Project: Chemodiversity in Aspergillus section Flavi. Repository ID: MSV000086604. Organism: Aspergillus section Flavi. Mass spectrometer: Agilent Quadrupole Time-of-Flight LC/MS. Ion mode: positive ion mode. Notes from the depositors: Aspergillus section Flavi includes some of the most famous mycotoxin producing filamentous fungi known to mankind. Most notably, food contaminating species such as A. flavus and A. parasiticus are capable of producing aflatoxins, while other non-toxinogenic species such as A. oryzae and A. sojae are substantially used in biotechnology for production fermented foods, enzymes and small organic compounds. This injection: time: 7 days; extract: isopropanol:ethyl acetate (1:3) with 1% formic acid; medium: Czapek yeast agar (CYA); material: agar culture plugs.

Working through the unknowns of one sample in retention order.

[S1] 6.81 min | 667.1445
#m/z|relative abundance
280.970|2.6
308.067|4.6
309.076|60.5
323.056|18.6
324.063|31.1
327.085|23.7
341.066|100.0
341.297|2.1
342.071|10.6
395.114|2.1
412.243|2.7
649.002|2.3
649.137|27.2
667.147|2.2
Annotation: Likely formula C36H26O13 ([M+H]+, ion C36H27O13+). (p = 0.86).
Peak assignments: 309.076 C18H13O5+; 323.056 C18H11O6+; 324.063 C18H12O6+•; 327.085 C18H15O6+; 341.066 C18H13O7+; 667.147 precursor

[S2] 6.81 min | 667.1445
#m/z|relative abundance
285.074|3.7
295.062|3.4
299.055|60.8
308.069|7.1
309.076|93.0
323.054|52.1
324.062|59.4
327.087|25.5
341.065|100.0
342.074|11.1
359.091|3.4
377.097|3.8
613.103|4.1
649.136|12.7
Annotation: Likely formula C36H26O13 ([M+H]+, ion C36H27O13+). (p = 0.86).
Peak assignments: 299.055 C16H11O6+; 309.076 C18H13O5+; 323.054 C18H11O6+; 324.062 C18H12O6+•; 341.065 C18H13O7+; 342.074 C18H14O7+•

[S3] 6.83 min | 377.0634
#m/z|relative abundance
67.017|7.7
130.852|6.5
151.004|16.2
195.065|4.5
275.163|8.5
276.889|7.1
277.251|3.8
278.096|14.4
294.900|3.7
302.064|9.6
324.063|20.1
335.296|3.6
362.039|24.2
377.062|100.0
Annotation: Ion formula probably C19H14NaO7+. A better scan would help confirm this.

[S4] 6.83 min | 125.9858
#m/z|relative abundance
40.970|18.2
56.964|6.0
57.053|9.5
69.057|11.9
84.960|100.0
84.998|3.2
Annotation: Likely inorganic or metal-containing ion. (p = 0.80)

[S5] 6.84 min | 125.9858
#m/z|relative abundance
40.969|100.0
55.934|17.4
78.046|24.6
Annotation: Likely inorganic or metal-containing ion. (p = 0.65)

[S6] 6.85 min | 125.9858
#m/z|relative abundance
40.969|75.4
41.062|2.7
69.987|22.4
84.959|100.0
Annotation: Likely inorganic or metal-containing ion. (p = 0.65)

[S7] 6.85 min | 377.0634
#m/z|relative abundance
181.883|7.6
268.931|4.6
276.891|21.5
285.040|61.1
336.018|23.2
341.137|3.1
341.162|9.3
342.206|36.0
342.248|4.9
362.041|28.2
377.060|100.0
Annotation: Ion formula probably C19H14NaO7+. A better scan would help confirm this.

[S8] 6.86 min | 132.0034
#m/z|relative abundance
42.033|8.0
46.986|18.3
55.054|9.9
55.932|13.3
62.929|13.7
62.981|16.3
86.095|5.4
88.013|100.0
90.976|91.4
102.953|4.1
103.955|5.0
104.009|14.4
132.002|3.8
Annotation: Likely inorganic or metal-containing ion. A better scan would help confirm this. (p = 0.78)

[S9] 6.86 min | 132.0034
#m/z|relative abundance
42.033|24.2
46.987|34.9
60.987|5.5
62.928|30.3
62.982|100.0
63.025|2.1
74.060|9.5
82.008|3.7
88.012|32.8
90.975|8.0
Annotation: Likely inorganic or metal-containing ion. (p = 0.80)

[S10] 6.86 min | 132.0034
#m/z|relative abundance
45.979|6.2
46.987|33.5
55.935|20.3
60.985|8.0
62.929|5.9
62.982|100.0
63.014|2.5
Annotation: Likely inorganic or metal-containing ion. (p = 0.80)

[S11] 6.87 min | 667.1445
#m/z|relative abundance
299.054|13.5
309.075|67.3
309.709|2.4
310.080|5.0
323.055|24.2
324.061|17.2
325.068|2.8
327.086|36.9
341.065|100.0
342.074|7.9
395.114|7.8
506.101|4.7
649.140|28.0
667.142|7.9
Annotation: Likely formula C36H26O13 ([M+H]+, ion C36H27O13+). (p = 0.86).
Peak assignments: 299.054 C16H11O6+; 309.075 C18H13O5+; 323.055 C18H11O6+; 324.061 C18H12O6+•; 327.086 C18H15O6+; 341.065 C18H13O7+; 667.142 precursor

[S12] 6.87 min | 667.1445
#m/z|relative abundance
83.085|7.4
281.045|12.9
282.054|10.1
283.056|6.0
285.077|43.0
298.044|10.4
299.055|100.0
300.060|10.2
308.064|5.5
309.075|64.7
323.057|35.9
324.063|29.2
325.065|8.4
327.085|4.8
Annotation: The ion is C36H27O13+. A better scan would help confirm this. (p = 0.94).
Peak assignments: 83.085 C6H11+; 299.055 C16H11O6+; 309.075 C18H13O5+; 324.063 C18H12O6+•; 327.085 C18H15O6+

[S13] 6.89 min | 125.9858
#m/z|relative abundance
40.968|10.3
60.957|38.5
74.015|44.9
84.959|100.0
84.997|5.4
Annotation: Likely inorganic or metal-containing ion. (p = 0.65)

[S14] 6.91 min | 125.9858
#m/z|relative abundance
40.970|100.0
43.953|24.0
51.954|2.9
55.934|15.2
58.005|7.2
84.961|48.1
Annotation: Likely inorganic or metal-containing ion. (p = 0.80)

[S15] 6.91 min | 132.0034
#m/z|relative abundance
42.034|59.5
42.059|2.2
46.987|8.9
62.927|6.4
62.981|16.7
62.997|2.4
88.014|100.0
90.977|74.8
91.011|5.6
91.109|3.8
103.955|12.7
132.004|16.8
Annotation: Likely inorganic or metal-containing ion. A better scan would help confirm this. (p = 0.78)

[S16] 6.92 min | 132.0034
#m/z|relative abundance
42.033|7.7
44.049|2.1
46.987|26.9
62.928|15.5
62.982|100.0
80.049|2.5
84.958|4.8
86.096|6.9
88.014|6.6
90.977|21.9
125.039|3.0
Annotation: Likely inorganic or metal-containing ion. (p = 0.80)

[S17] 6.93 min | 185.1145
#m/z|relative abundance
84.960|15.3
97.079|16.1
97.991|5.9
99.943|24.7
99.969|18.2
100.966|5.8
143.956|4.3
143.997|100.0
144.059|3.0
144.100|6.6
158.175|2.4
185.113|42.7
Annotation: Likely inorganic or metal-containing ion. A better scan would help confirm this. (p = 0.78)

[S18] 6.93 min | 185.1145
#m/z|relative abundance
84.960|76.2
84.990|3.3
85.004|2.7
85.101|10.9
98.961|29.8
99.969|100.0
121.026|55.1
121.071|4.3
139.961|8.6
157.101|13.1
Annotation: Likely inorganic or metal-containing ion. (p = 0.80)

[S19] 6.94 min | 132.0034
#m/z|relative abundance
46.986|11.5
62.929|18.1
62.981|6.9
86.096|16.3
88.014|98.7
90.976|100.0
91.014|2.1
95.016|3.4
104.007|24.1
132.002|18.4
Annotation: Likely inorganic or metal-containing ion. A better scan would help confirm this. (p = 0.78)

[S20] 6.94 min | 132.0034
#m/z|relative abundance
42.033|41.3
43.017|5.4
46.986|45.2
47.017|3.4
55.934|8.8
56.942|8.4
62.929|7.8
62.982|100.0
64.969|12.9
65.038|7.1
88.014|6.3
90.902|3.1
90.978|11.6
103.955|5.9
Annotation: Likely inorganic or metal-containing ion. (p = 0.80)

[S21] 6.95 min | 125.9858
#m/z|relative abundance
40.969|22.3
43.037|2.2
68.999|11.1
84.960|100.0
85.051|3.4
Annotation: Likely inorganic or metal-containing ion. (p = 0.65)

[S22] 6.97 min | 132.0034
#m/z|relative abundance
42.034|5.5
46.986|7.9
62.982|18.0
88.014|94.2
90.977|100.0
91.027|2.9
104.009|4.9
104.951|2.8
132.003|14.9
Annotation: Likely inorganic or metal-containing ion. A better scan would help confirm this. (p = 0.78)

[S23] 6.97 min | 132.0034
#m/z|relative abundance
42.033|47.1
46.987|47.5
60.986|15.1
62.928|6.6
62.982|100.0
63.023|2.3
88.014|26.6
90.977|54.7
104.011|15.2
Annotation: Likely inorganic or metal-containing ion. (p = 0.80)

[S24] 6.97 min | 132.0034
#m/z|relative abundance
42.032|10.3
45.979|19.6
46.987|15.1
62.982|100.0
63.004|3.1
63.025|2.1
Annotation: Likely inorganic or metal-containing ion. (p = 0.80)

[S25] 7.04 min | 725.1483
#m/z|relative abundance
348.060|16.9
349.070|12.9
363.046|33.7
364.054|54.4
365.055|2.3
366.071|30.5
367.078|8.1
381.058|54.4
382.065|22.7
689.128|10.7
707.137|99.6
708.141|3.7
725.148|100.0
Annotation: Losses from the precursor: H2O to 707.137, 2 H2O to 689.128. Formula candidates: C31H34O18P+ 0.36.

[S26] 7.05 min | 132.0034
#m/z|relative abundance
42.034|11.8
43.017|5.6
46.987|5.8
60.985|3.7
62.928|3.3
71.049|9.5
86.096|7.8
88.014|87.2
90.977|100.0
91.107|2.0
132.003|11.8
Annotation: Likely inorganic or metal-containing ion. A better scan would help confirm this. (p = 0.78)

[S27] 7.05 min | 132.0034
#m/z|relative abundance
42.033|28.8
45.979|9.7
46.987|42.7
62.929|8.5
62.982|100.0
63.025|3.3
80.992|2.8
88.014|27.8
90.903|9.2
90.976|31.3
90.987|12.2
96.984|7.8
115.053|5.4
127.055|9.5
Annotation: Likely inorganic or metal-containing ion. (p = 0.80)

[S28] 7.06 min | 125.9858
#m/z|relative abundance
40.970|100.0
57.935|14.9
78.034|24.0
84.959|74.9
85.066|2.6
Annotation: Likely inorganic or metal-containing ion. A better scan would help confirm this. (p = 0.78)

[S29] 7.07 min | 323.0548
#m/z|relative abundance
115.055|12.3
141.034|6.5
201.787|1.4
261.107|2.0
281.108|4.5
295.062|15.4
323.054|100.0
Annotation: The ion is C18H11O6+. This ion alone may not settle the call.
